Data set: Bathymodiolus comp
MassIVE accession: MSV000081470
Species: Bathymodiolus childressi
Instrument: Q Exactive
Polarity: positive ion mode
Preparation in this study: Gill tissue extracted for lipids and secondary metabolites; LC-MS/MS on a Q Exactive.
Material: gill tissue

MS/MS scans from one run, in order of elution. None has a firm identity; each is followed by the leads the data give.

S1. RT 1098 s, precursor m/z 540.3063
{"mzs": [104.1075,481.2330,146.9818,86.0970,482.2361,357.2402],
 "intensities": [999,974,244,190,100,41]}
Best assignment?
C26H48NNaO7P+; most likely C26H48NO7P as [M+Na]+. No structure assigned. Likely class: Glycerophospholipids. (p = 0.99).
Peak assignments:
  481.2330: C23H39NaO7P+ loss of C3H9N
  146.9818: C2H5NaO4P+
  104.1075: C5H14NO+
  86.0970: C5H12N+

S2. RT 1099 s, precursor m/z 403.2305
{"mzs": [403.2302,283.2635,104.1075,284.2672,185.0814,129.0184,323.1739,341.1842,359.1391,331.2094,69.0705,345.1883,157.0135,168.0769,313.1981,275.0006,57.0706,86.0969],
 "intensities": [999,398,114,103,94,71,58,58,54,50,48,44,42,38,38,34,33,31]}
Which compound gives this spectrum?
By mass alone: 168.0769 C7H10N3O2+, 104.1075 C5H14NO+, 86.0969 C5H12N+, 69.0705 C5H9+, 57.0706 C4H9+. Formula: undetermined. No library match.

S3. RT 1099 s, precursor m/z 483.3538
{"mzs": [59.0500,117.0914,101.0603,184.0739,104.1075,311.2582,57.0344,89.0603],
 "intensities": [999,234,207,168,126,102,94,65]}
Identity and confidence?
[M+H]+ of C24H50O9; a weak lead is CC(O)COC(C)COC(C)COC(C)COCC(C)OCC(C)OCC(C)OCC(C)O or something close to it. Likely class: Organooxygen compounds. (p = 0.50).
Peak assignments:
  184.0739: C9H12O4+•
  117.0914: C6H13O2+
  101.0603: C5H9O2+
  89.0603: C4H9O2+
  59.0500: C3H7O+
  57.0344: C3H5O+
Structure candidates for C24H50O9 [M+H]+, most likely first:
  PPG (8), CC(O)COC(C)COC(C)COC(C)COC(C)COC(C)COC(C)COC(C)CO, p=0.30
  CC(O)COC(C)COC(C)COC(C)COCC(C)OCC(C)OCC(C)OCC(C)O, p=0.09
  something else, p=0.61

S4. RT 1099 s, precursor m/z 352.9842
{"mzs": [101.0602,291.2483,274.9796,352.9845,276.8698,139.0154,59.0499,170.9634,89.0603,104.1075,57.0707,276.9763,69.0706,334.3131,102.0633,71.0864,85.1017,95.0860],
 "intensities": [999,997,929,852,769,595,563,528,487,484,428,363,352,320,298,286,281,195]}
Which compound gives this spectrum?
By mass alone: 104.1075 C5H14NO+, 101.0602 C5H9O2+, 95.0860 C7H11+, 89.0603 C4H9O2+, 85.1017 C6H13+, 69.0706 C5H9+. Formula: undetermined. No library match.

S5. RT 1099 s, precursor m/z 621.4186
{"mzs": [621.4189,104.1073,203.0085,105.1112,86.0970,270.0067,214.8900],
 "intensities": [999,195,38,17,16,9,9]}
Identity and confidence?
The ion is C30H62NaO11+. Another ion of the same compound would help confirm this.

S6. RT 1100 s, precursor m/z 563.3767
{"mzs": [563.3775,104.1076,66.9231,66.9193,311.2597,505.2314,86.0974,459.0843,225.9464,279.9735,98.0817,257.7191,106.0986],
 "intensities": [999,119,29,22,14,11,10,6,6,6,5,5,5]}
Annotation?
The ion is C27H56NaO10+. Another ion of the same compound would help confirm this.

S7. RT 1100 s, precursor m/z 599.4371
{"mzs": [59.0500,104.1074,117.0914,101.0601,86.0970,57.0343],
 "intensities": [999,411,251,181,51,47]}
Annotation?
[M+H]+ of C30H62O11; a weak lead is CC(O)COC(C)COC(C)COC(C)COC(C)COCC(C)OCC(C)OCC(C)OCC(C)OCC(C)O or something close to it. Likely class: Organooxygen compounds. (p = 0.51).
Peak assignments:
  117.0914: C6H13O2+
  101.0601: C5H9O2+
  59.0500: C3H7O+
  57.0343: C3H5O+
Structure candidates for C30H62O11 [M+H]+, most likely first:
  PPG (10), CC(O)COC(C)COC(C)COC(C)COC(C)COC(C)COC(C)COC(C)COC(C)COC(C)CO, p=0.30
  CC(O)COC(C)COC(C)COC(C)COC(C)COCC(C)OCC(C)OCC(C)OCC(C)OCC(C)O, p=0.09
  something else, p=0.61

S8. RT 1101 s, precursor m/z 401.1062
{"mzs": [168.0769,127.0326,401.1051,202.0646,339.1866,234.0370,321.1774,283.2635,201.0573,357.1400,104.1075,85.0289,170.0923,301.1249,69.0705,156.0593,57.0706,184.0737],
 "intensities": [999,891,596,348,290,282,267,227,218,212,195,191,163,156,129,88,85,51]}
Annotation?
C14H21N6O4S2+; most likely C14H20N6O4S2 as [M+H]+. No structure assigned. (p = 0.77).
Peak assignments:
  401.1051: C14H21N6O4S2+ precursor
  301.1249: C14H17N6S+ loss of H4O4S
  234.0370: C7H12N3O2S2+ loss of C7H9N3O2
  202.0646: C7H12N3O2S+ loss of C7H9N3O2S
  201.0573: C7H11N3O2S+•
  170.0923: C7H12N3O2+
  168.0769: C7H10N3O2+
  156.0593: C6H10N3S+
  127.0326: C5H7N2S+
  104.1075: C5H14NO+
  85.0289: C4H5O2+
  69.0705: C5H9+
  57.0706: C4H9+
Structure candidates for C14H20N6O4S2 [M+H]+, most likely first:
  ovothiol A disulfide, Cn1cnc(SSc2ncn(C)c2CC(N)C(=O)O)c1CC(N)C(=O)O, p=0.26
  Cn1cnc(CC(N)C(=O)O)c1SSc1c(CC(N)C(=O)O)ncn1C, p=0.15
  something else, p=0.59

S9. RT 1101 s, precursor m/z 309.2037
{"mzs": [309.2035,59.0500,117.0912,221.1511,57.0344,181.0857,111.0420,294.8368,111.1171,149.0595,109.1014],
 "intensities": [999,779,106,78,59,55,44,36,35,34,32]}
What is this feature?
[M+Na]+ of C16H30O4; best candidate, uncertain: 2,2,4-Trimethyl-1,3-pentadienol diisobutyrate, CC(C)C(=O)OCC(C)(C)C(OC(=O)C(C)C)C(C)C. (p = 0.51).
Peak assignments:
  309.2035: C16H30NaO4+ precursor
  221.1511: C12H22NaO2+ loss of C4H8O2
  117.0912: C6H13O2+ loss of C10H17NaO2
  111.1171: C8H15+ loss of C8H15NaO4
  111.0420: C4H8NaO2+ loss of C12H22O2
  109.1014: C8H13+
  59.0500: C3H7O+
  57.0344: C3H5O+
Structure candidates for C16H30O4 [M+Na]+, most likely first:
  2,2,4-Trimethyl-1,3-pentadienol diisobutyrate, CC(C)C(=O)OCC(C)(C)C(OC(=O)C(C)C)C(C)C, p=0.51
  something else, p=0.49

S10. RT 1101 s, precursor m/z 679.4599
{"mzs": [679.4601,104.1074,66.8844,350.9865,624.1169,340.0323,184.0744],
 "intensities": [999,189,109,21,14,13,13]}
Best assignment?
Tentative composition C33H68NaO12+. Another ion of the same compound would help confirm this.

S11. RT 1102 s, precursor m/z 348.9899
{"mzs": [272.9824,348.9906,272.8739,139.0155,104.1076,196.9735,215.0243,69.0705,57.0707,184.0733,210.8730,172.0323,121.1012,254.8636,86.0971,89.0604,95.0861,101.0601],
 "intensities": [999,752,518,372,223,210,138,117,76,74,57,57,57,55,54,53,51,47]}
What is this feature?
[M+Na]+ of C9H18Cl3O4P; probably Tris(1-chloro-2-propyl)phosphate, CC(CCl)OP(=O)(OC(C)CCl)OC(C)CCl or a near isomer.

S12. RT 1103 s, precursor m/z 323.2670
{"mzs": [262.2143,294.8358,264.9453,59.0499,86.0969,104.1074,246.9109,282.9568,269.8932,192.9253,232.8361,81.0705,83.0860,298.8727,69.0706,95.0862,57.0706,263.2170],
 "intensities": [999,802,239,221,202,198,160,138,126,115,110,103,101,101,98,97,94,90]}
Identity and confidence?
By mass alone: 104.1074 C5H14NO+, 95.0862 C7H11+, 86.0969 C5H12N+, 83.0860 C6H11+, 81.0705 C6H9+, 69.0706 C5H9+, 57.0706 C4H9+. Formula: undetermined. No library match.

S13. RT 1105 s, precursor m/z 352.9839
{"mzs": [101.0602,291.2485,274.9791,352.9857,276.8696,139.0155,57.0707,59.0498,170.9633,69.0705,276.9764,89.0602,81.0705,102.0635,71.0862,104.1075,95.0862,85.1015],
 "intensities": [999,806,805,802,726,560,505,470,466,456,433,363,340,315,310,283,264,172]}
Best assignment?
By mass alone: 104.1075 C5H14NO+, 101.0602 C5H9O2+, 95.0862 C7H11+, 89.0602 C4H9O2+, 85.1015 C6H13+, 81.0705 C6H9+, 71.0862 C5H11+, 69.0705 C5H9+, 59.0498 C3H7O+. Formula: undetermined. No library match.

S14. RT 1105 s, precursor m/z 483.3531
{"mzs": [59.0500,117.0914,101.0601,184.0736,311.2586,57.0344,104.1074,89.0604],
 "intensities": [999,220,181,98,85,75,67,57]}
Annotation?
[M+H]+ of C24H50O9; best candidate, uncertain: PPG (8), CC(O)COC(C)COC(C)COC(C)COC(C)COC(C)COC(C)COC(C)CO. (p = 0.57).
Peak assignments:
  117.0914: C6H13O2+
  101.0601: C5H9O2+
  89.0604: C4H9O2+
  59.0500: C3H7O+
  57.0344: C3H5O+
Structure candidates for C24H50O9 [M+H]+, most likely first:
  PPG (8), CC(O)COC(C)COC(C)COC(C)COC(C)COC(C)COC(C)COC(C)CO, p=0.57
  something else, p=0.43

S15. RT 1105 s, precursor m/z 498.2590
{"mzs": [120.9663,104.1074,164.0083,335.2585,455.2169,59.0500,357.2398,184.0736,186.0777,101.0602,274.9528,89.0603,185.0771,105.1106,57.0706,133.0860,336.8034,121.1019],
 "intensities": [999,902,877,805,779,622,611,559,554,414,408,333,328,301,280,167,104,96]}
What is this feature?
The ion is C23H42NNaO7P+. Likely class: Glycerophospholipids. (p = 0.97).
Peak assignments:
  455.2169: C21H37NaO7P+ loss of C2H5N
  335.2585: C21H35O3+ loss of C2H7NNaO4P
  186.0777: C8H12NO4+
  164.0083: C2H8NNaO4P+
  133.0860: C6H13O3+
  121.1019: C9H13+
  104.1074: C5H14NO+
  101.0602: C5H9O2+
  89.0603: C4H9O2+
  59.0500: C3H7O+
  57.0706: C4H9+

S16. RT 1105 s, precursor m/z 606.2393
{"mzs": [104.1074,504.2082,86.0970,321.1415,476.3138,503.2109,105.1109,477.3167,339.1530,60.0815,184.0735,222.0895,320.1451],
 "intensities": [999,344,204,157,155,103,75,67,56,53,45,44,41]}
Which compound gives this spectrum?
By mass alone: 104.1074 C5H14NO+, 86.0970 C5H12N+, 60.0815 C3H10N+. Formula: undetermined. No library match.

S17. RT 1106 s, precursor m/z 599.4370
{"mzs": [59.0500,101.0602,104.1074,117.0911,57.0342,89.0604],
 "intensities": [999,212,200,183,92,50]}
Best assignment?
[M+H]+ of C30H62O11; a weak lead is CC(O)COC(C)COC(C)COC(C)COC(C)COCC(C)OCC(C)OCC(C)OCC(C)OCC(C)O or something close to it. (p = 0.51).
Peak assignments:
  117.0911: C6H13O2+
  101.0602: C5H9O2+
  89.0604: C4H9O2+
  59.0500: C3H7O+
  57.0342: C3H5O+
Structure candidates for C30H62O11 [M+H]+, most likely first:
  PPG (10), CC(O)COC(C)COC(C)COC(C)COC(C)COC(C)COC(C)COC(C)COC(C)COC(C)CO, p=0.30
  CC(O)COC(C)COC(C)COC(C)COC(C)COCC(C)OCC(C)OCC(C)OCC(C)OCC(C)O, p=0.09
  something else, p=0.61

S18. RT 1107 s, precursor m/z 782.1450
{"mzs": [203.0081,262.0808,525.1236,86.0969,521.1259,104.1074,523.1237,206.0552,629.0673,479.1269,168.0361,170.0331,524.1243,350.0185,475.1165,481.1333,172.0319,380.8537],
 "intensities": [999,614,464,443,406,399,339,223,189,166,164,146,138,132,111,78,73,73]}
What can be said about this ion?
By mass alone: 104.1074 C5H14NO+, 86.0969 C5H12N+. Formula: undetermined. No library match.

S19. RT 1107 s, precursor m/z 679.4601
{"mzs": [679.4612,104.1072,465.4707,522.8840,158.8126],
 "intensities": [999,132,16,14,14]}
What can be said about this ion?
Tentative composition C33H68NaO12+. Another ion of the same compound would help confirm this.

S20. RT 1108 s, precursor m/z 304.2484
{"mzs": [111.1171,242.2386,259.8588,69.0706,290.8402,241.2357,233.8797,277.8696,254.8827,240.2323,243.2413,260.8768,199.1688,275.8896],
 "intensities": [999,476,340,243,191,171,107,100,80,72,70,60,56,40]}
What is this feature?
[M+NH4]+ of C16H30O4; best candidate, uncertain: 2,2,4-Trimethyl-1,3-pentadienol diisobutyrate, CC(C)C(=O)OCC(C)(C)C(OC(=O)C(C)C)C(C)C.

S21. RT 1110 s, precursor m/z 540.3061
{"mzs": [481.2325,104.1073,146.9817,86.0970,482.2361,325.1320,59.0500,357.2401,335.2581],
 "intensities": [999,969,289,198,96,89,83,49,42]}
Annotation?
The ion is C26H48NNaO7P+. Likely class: Glycerophospholipids. (p = 0.99).
Peak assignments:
  357.2401: C21H34NaO3+ loss of C5H14NO4P
  335.2581: C21H35O3+
  146.9817: C2H5NaO4P+
  104.1073: C5H14NO+
  86.0970: C5H12N+
  59.0500: C3H7O+

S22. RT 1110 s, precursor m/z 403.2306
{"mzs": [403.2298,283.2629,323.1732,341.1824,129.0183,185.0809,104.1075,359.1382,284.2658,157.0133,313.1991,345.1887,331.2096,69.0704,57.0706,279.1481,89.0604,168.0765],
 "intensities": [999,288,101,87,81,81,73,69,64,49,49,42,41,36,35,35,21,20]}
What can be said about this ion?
By mass alone: 104.1075 C5H14NO+, 89.0604 C4H9O2+, 69.0704 C5H9+, 57.0706 C4H9+. Formula: undetermined. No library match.

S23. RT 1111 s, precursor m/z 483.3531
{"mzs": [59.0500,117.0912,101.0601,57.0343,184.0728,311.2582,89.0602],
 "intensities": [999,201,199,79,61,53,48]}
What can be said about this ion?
[M+H]+ of C24H50O9; best candidate, uncertain: PPG (8), CC(O)COC(C)COC(C)COC(C)COC(C)COC(C)COC(C)COC(C)CO. Likely class: Organooxygen compounds. (p = 0.58).
Peak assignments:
  117.0912: C6H13O2+
  101.0601: C5H9O2+
  89.0602: C4H9O2+
  59.0500: C3H7O+
  57.0343: C3H5O+
Structure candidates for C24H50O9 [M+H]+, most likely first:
  PPG (8), CC(O)COC(C)COC(C)COC(C)COC(C)COC(C)COC(C)COC(C)CO, p=0.58
  something else, p=0.42

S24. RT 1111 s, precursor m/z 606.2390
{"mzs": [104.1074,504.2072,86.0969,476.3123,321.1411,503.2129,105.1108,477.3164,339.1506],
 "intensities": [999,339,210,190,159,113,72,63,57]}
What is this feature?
By mass alone: 104.1074 C5H14NO+, 86.0969 C5H12N+. Formula: undetermined. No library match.

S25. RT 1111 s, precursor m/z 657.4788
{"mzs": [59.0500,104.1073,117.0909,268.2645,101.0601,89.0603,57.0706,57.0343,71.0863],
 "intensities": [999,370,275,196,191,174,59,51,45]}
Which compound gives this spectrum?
[M+H]+ of C33H68O12; best candidate, uncertain: PPG (11), CC(O)COC(C)COC(C)COC(C)COC(C)COC(C)COC(C)COC(C)COC(C)COC(C)COC(C)CO. Likely class: Organooxygen compounds. (p = 0.67).
Peak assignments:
  117.0909: C6H13O2+
  101.0601: C5H9O2+
  89.0603: C4H9O2+
  71.0863: C5H11+
  59.0500: C3H7O+
  57.0706: C4H9+
  57.0343: C3H5O+
Structure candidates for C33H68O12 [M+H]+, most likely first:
  PPG (11), CC(O)COC(C)COC(C)COC(C)COC(C)COC(C)COC(C)COC(C)COC(C)COC(C)COC(C)CO, p=0.67
  something else, p=0.33
